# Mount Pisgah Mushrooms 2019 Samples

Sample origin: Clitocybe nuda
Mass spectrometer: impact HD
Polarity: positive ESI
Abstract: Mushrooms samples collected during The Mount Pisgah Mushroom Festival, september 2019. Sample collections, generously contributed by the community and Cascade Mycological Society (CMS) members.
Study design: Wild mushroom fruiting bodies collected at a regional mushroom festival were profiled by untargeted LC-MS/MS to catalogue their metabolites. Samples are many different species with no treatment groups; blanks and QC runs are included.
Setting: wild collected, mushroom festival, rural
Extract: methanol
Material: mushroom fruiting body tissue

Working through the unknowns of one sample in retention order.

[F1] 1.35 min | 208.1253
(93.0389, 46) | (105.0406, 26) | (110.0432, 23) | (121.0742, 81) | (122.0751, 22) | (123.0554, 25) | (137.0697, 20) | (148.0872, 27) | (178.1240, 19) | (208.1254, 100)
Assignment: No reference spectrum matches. No formula scored well.

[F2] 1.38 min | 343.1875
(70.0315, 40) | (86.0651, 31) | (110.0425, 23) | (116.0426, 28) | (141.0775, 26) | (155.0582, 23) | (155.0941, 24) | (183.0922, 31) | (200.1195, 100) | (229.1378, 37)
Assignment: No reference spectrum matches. No formula scored well.

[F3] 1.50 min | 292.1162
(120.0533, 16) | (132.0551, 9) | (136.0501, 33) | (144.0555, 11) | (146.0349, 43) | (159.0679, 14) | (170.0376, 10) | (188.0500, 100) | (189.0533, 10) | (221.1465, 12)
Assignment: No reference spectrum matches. No formula scored well. Small ions: 144.0555 C8H6N3+, 132.0551 C7H6N3+.

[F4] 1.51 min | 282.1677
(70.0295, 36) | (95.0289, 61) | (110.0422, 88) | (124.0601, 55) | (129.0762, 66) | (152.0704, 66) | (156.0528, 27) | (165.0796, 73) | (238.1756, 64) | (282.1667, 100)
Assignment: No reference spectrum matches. No formula scored well. Small ions: 70.0295 C3H4NO+.

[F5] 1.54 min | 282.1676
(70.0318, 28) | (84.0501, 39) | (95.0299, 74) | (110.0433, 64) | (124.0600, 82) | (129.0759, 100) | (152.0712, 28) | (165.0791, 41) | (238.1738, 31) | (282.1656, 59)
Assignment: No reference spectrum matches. No formula scored well.

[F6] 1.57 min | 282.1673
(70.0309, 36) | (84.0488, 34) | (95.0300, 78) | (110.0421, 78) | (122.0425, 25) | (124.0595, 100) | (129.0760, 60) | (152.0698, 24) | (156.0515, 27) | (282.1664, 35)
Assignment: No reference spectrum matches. No formula scored well.

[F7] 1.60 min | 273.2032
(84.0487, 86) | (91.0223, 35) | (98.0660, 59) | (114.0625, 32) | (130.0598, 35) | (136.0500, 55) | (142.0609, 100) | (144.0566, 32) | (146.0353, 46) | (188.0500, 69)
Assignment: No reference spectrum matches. No formula scored well. Small ions: 142.0609 C5H8N3O2+.

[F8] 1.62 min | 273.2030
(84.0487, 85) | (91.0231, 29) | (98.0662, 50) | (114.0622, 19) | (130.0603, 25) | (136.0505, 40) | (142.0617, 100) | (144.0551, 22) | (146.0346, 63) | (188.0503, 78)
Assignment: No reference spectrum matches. No formula scored well.
